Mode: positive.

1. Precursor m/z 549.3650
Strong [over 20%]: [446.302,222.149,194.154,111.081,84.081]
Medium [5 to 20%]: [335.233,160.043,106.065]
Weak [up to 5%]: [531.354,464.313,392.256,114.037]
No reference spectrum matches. Ranked ion formulas (unconfirmed): C29H49N4O6+ 0.80. The first would be C29H48N4O6 as [M+H]+. If C29H49N4O6+: fragments: 531.354 C29H47N4O5+, 446.302 C25H40N3O4+, 392.256 C21H34N3O4+, 335.233 C19H31N2O3+, 222.149 C13H20NO2+, 194.154 C12H20NO+, 111.081 C7H11O+, 106.065 C7H8N+, 84.081 C5H10N+. Retention time: 10.6 min.

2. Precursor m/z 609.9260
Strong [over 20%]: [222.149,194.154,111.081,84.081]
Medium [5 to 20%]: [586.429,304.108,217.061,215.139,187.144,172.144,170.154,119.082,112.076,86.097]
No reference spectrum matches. No formula scored well. Fragments with one fitting formula: 172.144 C8H18N3O+, 170.154 C10H20NO+, 119.082 C4H11N2O2+, 112.076 C6H10NO+, 111.081 C7H11O+, 86.097 C5H12N+, 84.081 C5H10N+. Retention time: 10.7 min.

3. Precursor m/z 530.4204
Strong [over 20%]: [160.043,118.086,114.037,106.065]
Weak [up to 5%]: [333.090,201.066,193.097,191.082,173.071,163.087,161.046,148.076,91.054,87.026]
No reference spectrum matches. No formula scored well. Fragments with one fitting formula: 118.086 C5H12NO2+, 106.065 C7H8N+. Retention time: 10.7 min.

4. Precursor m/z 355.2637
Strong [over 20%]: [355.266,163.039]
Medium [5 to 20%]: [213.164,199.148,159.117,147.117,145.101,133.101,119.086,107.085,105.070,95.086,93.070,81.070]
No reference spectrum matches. No formula scored well. Fragments with one fitting formula: 159.117 C12H15+, 147.117 C11H15+, 145.101 C11H13+, 133.101 C10H13+, 119.086 C9H11+, 107.085 C8H11+, 105.070 C8H9+, 95.086 C7H11+, 93.070 C7H9+, 81.070 C6H9+. Retention time: 10.7 min.

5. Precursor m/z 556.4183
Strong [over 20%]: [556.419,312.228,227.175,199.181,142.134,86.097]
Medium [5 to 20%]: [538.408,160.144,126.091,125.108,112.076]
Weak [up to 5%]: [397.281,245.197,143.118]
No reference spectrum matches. No formula scored well. Precursor loses H2O to 538.408. Fragments with one fitting formula: 160.144 C7H18N3O+, 143.118 C7H15N2O+, 142.134 C7H16N3+, 126.091 C7H12NO+, 125.108 C7H13N2+, 112.076 C6H10NO+, 86.097 C5H12N+. Retention time: 10.8 min.

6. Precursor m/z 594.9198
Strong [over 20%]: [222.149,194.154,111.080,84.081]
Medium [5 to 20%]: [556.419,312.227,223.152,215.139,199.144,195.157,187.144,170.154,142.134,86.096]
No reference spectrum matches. No formula scored well. Fragments with one fitting formula: 170.154 C10H20NO+, 142.134 C7H16N3+, 111.080 C7H11O+, 86.096 C5H12N+, 84.081 C5H10N+. Retention time: 10.8 min.

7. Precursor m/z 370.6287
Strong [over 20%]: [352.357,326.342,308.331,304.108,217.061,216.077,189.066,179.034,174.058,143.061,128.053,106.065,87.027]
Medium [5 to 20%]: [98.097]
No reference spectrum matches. No formula scored well. Fragments with one fitting formula: 143.061 C9H7N2+, 106.065 C7H8N+, 98.097 C6H12N+. Retention time: 10.9 min.

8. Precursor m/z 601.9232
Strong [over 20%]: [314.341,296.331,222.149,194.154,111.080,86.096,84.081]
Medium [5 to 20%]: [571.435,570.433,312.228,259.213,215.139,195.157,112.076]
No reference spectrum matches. No formula scored well. Fragments with one fitting formula: 112.076 C6H10NO+, 111.080 C7H11O+, 86.096 C5H12N+, 84.081 C5H10N+. Retention time: 10.9 min.

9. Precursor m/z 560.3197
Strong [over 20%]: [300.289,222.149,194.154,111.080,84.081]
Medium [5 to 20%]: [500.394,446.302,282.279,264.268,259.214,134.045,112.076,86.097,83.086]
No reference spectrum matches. Ranked ion formulas (unconfirmed): C29H47NNaO8+ 0.26. Fragments with one fitting formula: 112.076 C6H10NO+, 111.080 C7H11O+, 86.097 C5H12N+, 84.081 C5H10N+, 83.086 C6H11+. Retention time: 10.9 min.

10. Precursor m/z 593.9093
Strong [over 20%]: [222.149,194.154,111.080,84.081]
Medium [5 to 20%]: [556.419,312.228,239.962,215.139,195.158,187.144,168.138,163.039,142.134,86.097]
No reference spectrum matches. No formula scored well. Fragments with one fitting formula: 168.138 C10H18NO+, 142.134 C7H16N3+, 111.080 C7H11O+, 86.097 C5H12N+, 84.081 C5H10N+. Retention time: 10.9 min.

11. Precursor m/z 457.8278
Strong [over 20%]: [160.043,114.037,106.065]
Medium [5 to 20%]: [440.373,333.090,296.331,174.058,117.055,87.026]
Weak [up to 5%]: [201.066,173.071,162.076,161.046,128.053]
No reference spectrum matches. No formula scored well. Fragments with one fitting formula: 117.055 C5H9O3+, 106.065 C7H8N+. Retention time: 10.9 min.

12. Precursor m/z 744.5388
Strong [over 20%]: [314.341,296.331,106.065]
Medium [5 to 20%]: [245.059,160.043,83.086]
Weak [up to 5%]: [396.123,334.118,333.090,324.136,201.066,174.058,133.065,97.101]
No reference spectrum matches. No formula scored well. Fragments with one fitting formula: 106.065 C7H8N+, 83.086 C6H11+. Retention time: 10.9 min.

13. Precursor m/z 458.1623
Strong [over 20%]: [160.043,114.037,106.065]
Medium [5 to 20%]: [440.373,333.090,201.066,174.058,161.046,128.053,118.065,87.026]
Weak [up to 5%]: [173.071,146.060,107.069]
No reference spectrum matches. No formula scored well. Fragments with one fitting formula: 118.065 C8H8N+, 106.065 C7H8N+. Retention time: 11.0 min.

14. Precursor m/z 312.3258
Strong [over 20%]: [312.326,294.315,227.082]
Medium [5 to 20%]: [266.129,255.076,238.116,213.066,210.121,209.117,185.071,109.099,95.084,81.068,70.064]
Likely formula C20H41NO ([M+H]+, ion C20H42NO+). Retention time: 11.0 min.
Annotated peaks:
  312.326 C20H42NO+ (precursor)
  294.315 C20H40N+

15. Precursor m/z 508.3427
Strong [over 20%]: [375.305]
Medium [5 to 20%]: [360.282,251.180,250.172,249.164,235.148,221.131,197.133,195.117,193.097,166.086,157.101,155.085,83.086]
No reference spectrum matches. No formula scored well. Fragments with one fitting formula: 166.086 C9H12NO2+, 157.101 C12H13+, 155.085 C12H11+, 83.086 C6H11+. Retention time: 11.0 min.

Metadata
Organism: Penicillium
Instrument: Q Exactive
Sample metadata: method: Scherzo column, positive ESI, Q Exactive; time: 1 week; material: fungal Mycelia; extract: methanol-water (1:1)
Study: Tomato Endophyte Positive Mode
